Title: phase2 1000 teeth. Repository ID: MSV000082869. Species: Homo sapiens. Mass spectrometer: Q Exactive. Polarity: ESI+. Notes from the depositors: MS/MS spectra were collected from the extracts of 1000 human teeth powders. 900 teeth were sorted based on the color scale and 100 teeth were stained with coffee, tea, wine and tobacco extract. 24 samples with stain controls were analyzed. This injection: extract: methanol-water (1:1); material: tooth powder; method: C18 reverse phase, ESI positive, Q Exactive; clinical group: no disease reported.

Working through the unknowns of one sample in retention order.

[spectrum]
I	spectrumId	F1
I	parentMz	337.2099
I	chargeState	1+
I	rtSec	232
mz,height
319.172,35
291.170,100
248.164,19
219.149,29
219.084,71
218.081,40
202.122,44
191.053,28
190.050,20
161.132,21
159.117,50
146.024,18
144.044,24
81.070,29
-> Tentative composition C18H29N2O4+. A better scan would help confirm this.
Peak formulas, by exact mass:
- 291.170 = C16H23N2O3+ (loss of C2H6O)
- 248.164 = C15H22NO2+ (loss of C3H7NO2)
- 219.149 = C13H19N2O+
- 202.122 = C13H16NO+
- 161.132 = C12H17+
- 159.117 = C12H15+
- 144.044 = C9H6NO+
- 81.070 = C6H9+

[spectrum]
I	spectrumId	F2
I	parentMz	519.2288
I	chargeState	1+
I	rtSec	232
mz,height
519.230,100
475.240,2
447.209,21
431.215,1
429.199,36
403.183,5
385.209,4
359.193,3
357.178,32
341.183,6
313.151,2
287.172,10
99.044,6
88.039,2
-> Tentative composition C24H36N2NaO9+.
Peak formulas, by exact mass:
- 519.230 = precursor
- 475.240 = C23H36N2NaO7+ (loss of CO2)
- 447.209 = C21H32N2NaO7+ (loss of C3H4O2)
- 431.215 = C21H32N2NaO6+ (loss of C3H4O3)
- 429.199 = C21H30N2NaO6+ (loss of C3H6O3)
- 403.183 = C19H28N2NaO6+
- 385.209 = C20H30N2NaO4+
- 359.193 = C18H28N2NaO4+
- 357.178 = C18H26N2NaO4+
- 341.183 = C18H26N2NaO3+
- 313.151 = C16H22N2NaO3+
- 287.172 = C15H24N2NaO2+
- 99.044 = C5H7O2+
- 88.039 = C3H6NO2+

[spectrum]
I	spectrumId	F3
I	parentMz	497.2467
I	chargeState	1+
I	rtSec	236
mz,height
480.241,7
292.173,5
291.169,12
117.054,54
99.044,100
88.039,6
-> Small ions: 117.054 C5H9O3+, 99.044 C5H7O2+, 88.039 C3H6NO2+.
